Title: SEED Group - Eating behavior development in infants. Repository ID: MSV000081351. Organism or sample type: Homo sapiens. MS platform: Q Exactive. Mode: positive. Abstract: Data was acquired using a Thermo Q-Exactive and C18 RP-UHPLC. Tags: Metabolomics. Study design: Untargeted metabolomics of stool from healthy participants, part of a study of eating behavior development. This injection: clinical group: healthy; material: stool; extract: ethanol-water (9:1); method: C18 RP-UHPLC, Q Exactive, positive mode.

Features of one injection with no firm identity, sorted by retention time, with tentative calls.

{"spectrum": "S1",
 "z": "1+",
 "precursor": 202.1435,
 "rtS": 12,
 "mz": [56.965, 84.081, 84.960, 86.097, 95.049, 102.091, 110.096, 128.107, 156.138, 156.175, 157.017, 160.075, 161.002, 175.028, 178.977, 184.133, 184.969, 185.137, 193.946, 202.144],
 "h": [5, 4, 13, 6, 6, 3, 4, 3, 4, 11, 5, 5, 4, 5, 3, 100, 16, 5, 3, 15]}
Tentative composition C10H20NO3+.
Assigned peaks: 86.097 = C5H12N+ | 95.049 = C6H7O+ | 110.096 = C7H12N+ | 184.133 = C10H18NO2+ | 202.144 = precursor

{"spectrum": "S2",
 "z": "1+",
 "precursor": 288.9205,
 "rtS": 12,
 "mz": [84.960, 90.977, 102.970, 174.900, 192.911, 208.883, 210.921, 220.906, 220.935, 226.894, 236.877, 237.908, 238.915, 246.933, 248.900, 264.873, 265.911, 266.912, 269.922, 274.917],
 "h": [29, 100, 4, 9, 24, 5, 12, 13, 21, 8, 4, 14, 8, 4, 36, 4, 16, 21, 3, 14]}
Likely inorganic or metal-containing ion.

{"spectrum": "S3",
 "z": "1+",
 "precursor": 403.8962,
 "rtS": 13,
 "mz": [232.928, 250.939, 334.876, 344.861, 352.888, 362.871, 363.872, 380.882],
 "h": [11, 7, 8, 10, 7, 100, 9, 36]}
Likely inorganic or metal-containing ion.

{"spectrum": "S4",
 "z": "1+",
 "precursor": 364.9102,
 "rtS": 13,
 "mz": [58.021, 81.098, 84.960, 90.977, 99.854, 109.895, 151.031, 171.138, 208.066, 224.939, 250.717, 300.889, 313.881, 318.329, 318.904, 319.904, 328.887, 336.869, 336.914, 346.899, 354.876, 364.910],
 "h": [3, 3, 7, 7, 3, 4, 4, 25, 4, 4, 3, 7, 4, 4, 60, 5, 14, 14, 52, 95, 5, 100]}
Likely inorganic or metal-containing ion.

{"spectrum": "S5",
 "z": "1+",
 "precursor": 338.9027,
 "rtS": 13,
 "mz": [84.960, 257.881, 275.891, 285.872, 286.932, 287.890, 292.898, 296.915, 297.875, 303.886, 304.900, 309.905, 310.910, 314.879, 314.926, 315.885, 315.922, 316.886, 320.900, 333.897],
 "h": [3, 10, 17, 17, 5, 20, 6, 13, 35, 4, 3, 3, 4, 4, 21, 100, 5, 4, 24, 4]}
Likely inorganic or metal-containing ion.

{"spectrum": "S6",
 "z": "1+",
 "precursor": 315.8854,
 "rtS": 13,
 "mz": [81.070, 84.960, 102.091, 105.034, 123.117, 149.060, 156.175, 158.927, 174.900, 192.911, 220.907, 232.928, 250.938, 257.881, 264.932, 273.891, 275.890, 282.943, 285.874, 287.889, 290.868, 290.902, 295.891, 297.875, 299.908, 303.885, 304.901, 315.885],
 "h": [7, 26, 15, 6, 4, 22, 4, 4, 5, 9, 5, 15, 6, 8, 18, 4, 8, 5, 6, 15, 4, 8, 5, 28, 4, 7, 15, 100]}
Likely inorganic or metal-containing ion.

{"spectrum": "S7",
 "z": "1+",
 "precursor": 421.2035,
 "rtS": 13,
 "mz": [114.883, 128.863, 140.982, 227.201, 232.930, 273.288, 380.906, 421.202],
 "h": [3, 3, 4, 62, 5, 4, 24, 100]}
C17H34NaO10+; most likely C17H34O10 as [M+Na]+. No structure assigned. Another ion of the same compound would help confirm this.
Assigned peaks: 227.201 = C14H27O2+ | 421.202 = precursor

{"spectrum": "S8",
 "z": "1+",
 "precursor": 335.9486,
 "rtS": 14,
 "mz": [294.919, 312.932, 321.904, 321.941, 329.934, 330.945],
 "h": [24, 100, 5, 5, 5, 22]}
Likely inorganic or metal-containing ion.

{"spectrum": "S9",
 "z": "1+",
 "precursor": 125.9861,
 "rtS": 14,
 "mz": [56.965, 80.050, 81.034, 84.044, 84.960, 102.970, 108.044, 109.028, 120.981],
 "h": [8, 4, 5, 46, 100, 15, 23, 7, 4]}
Likely calcium adduct ion: CaC3H4NO2+.

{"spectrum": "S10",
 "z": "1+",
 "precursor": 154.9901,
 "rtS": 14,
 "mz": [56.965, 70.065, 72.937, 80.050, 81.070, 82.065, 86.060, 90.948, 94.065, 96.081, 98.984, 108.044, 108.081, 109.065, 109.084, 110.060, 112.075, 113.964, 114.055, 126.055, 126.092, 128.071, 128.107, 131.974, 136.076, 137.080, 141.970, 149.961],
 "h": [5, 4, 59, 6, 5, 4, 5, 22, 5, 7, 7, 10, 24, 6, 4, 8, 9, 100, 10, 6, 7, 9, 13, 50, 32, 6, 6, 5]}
Likely iron adduct ion: FeC4H7N2O+. This scan alone may not settle the call.

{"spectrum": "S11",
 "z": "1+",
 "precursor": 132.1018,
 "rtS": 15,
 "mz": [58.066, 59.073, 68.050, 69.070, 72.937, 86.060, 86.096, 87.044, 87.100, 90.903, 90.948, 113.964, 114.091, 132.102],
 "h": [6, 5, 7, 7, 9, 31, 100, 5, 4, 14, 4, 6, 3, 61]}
Tentatively Leucine, CC(C)CC(N)C(=O)O or a related isomer (C6H13NO2, [M+H]+). Likely class: Carboxylic acids and derivatives.
Candidates for C6H13NO2 [M+H]+, with the chance of each: Leucine, CC(C)CC(N)C(=O)O 0.68 | Isoleucine, CCC(C)C(N)C(=O)O 0.05 | none of these 0.27
Assigned peaks: 58.066 = C3H8N+ | 68.050 = C4H6N+ | 69.070 = C5H9+ | 86.060 = C4H8NO+ | 86.096 = C5H12N+ | 87.044 = C4H7O2+ | 132.102 = precursor

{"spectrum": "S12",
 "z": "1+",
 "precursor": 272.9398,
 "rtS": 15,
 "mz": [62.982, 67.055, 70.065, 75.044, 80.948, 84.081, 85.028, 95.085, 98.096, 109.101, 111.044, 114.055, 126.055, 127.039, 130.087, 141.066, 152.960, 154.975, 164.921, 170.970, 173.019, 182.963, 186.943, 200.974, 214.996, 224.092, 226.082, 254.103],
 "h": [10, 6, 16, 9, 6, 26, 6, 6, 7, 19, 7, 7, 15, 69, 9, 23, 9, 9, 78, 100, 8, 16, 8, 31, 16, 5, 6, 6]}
Low-mass fragments fit 70.065 C4H8N+, 67.055 C5H7+.

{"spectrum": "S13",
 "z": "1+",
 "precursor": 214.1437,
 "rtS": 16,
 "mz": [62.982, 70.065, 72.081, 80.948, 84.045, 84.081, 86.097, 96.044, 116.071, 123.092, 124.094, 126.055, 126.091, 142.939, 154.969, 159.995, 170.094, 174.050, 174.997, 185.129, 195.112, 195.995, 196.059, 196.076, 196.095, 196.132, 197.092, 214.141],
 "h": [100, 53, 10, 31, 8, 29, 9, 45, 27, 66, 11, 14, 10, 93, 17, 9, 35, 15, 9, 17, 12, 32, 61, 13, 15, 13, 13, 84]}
C11H20NO3+; most likely C11H19NO3 as [M+H]+. No structure assigned.

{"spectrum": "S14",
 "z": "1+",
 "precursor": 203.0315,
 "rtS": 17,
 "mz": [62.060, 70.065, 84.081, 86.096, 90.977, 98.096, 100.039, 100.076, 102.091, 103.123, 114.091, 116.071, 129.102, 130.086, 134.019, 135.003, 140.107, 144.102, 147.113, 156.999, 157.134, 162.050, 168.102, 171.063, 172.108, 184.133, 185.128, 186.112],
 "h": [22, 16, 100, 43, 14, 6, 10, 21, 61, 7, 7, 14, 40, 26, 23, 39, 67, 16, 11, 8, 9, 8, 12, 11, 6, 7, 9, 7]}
Low-mass fragments fit 100.039 C4H6NO2+, 70.065 C4H8N+.

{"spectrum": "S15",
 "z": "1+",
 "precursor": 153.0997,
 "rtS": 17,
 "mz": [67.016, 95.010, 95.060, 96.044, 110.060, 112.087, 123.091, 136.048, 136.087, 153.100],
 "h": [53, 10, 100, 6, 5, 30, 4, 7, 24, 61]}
Composition C6H14N2NaO+; not identified further. Another ion of the same compound would help confirm this.
